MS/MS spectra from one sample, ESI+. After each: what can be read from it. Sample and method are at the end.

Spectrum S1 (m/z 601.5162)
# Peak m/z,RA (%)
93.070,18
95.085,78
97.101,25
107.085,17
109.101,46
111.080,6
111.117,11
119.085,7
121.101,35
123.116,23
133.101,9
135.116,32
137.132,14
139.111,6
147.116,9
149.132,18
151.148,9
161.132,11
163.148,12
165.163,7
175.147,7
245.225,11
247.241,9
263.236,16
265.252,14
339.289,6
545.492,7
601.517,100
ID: Ion C39H69O4+, likely [M+H-H2O]+ of C39H70O5; structure open. tR 4214 s.
Fragment ions: 601.517 = precursor; 545.492 = C36H65O3+ loss of C3H4O; 339.289 = C21H39O3+; 265.252 = C18H33O+; 263.236 = C18H31O+; 247.241 = C18H31+; 245.225 = C18H29+; 175.147 = C13H19+; 165.163 = C12H21+; 163.148 = C12H19+; 161.132 = C12H17+; 151.148 = C11H19+; 149.132 = C11H17+; 147.116 = C11H15+; 139.111 = C9H15O+; 137.132 = C10H17+; 135.116 = C10H15+; 133.101 = C10H13+; 123.116 = C9H15+; 121.101 = C9H13+; 119.085 = C9H11+; 111.117 = C8H15+; 111.080 = C7H11O+; 109.101 = C8H13+; 107.085 = C8H11+; 97.101 = C7H13+; 95.085 = C7H11+; 93.070 = C7H9+

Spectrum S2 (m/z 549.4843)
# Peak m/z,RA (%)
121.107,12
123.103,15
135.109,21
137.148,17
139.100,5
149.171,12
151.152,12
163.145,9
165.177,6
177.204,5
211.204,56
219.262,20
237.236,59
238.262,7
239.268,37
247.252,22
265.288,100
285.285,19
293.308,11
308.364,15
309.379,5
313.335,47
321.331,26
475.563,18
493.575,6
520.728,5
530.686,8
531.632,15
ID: Ion formula probably C35H65O4+. tR 4194 s.

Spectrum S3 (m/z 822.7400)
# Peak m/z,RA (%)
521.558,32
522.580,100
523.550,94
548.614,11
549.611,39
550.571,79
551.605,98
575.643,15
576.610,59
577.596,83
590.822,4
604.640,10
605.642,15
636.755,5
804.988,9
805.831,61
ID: Ion formula probably C51H98NO6+. The selected precursor is its M+2 isotope peak. tR 4193 s.

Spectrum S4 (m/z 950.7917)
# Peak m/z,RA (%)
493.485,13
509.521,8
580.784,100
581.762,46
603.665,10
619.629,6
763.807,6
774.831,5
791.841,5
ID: Ion formula probably C57H108NO9+. This scan alone may not settle the call. tR 4185 s.

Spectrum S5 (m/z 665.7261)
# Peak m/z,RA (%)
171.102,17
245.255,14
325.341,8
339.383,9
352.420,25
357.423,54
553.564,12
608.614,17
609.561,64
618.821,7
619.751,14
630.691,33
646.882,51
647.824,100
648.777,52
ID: Losses from the precursor: H2O + NH3 to 630.691. Small ions: 171.102 C9H15O3+. tR 4218 s.

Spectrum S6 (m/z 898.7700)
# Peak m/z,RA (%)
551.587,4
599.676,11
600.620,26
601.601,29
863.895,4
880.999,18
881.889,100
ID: Ion formula probably C57H102NO6+. The selected precursor is its M+2 isotope peak. tR 4180 s.

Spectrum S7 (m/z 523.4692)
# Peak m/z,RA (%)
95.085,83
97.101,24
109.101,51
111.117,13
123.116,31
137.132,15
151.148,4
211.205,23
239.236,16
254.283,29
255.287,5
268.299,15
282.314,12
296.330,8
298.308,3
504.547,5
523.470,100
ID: Ion formula probably C33H63O4+. tR 4194 s.
Fragment ions: 523.470 = precursor; 239.236 = C16H31O+; 211.205 = C14H27O+; 151.148 = C11H19+; 137.132 = C10H17+; 123.116 = C9H15+; 111.117 = C8H15+; 109.101 = C8H13+; 97.101 = C7H13+; 95.085 = C7H11+

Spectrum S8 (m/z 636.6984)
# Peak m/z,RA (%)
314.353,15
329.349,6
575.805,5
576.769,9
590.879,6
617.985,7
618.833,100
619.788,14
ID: Ion formula probably C43H90NO+. tR 4206 s.

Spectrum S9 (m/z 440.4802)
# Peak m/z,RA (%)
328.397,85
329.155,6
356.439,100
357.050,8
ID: Ion formula probably C29H62NO+. tR 4200 s.

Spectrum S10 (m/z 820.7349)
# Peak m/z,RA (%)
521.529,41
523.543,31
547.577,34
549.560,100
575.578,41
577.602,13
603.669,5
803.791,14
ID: Ion formula probably C51H98NO6+. tR 4208 s.
Fragment ions: 575.578 = C39H75O2+; 549.560 = C37H73O2+; 547.577 = C38H75O+; 523.543 = C35H71O2+; 521.529 = C35H69O2+

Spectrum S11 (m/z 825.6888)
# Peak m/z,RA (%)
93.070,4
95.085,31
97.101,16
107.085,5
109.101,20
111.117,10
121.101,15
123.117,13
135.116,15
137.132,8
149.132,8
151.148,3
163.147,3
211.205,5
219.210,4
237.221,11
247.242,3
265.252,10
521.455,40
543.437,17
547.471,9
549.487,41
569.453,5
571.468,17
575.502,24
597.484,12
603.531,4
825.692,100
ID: Ion C51H94NaO6+, likely [M+Na]+ of C51H94O6; structure open. Likely class: Glycerolipids. tR 4197 s.
Fragment ions: 825.692 = precursor; 597.484 = C37H66NaO4+; 569.453 = C35H62NaO4+; 265.252 = C18H33O+; 247.242 = C18H31+; 237.221 = C16H29O+; 219.210 = C16H27+; 211.205 = C14H27O+; 163.147 = C12H19+; 151.148 = C11H19+; 149.132 = C11H17+; 137.132 = C10H17+; 135.116 = C10H15+; 123.117 = C9H15+; 121.101 = C9H13+; 111.117 = C8H15+; 109.101 = C8H13+; 107.085 = C8H11+; 97.101 = C7H13+; 95.085 = C7H11+; 93.070 = C7H9+

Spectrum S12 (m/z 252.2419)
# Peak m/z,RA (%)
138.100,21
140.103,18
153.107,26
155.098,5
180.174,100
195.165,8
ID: Ion C15H30N3+, likely [M+H]+ of C15H29N3; structure open. This scan alone may not settle the call. tR 4212 s.
Fragment ions: 180.174 = C12H22N+ loss of C3H8N2

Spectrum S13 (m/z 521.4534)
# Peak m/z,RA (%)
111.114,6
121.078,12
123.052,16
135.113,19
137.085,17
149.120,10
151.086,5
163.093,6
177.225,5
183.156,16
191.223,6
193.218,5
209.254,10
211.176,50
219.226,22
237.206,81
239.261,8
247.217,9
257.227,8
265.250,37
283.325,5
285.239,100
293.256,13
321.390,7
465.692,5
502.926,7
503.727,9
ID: Ion formula C33H61O4+; adduct and structure open. This scan alone may not settle the call. tR 4202 s.

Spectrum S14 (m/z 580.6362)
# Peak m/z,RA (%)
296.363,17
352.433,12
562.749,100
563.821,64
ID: Likely inorganic or metal-containing ion. This scan alone may not settle the call. tR 4199 s.

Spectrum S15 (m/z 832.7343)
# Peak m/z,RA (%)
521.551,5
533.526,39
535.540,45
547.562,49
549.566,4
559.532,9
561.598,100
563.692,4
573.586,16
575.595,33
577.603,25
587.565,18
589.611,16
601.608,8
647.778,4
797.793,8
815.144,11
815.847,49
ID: Ion formula probably C52H98NO6+. Likely class: Glycerolipids. tR 4183 s.
Fragment ions: 587.565 = C39H73NO2+•; 561.598 = C39H77O+; 535.540 = C36H71O2+; 533.526 = C36H69O2+

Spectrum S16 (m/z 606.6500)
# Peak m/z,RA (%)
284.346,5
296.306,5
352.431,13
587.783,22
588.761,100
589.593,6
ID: Likely inorganic or metal-containing ion. This scan alone may not settle the call. tR 4172 s.

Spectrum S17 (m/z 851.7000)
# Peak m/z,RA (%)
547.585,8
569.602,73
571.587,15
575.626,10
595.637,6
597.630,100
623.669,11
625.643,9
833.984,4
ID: Ion C53H96NaO6+, likely [M+Na]+ of C53H96O6; structure open. Likely class: Glycerolipids. This scan alone may not settle the call. tR 4205 s.
Fragment ions: 625.643 = C41H85O3+; 623.669 = C42H87O2+; 595.637 = C40H83O2+

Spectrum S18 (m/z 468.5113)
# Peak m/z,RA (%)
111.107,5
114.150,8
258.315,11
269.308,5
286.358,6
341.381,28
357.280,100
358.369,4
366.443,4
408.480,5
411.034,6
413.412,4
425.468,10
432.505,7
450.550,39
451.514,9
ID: Ion formula C31H66NO+; adduct and structure open. This scan alone may not settle the call. Much of the strong signal is not assigned to this ion. tR 4218 s.

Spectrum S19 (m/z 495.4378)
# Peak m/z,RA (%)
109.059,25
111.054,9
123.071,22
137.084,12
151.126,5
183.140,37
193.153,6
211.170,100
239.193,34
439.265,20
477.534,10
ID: Ion formula probably C31H59O4+. tR 4194 s.

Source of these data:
Organism or sample type: Homo sapiens
Acquired on: LTQ Orbitrap Velos
Study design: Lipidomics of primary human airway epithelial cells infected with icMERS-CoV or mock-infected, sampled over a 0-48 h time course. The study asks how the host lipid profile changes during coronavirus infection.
Treatment: mock infection
Time: 36 h
Method: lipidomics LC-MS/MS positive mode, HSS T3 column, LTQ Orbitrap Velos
Material: primary human airway epithelial cells
Project: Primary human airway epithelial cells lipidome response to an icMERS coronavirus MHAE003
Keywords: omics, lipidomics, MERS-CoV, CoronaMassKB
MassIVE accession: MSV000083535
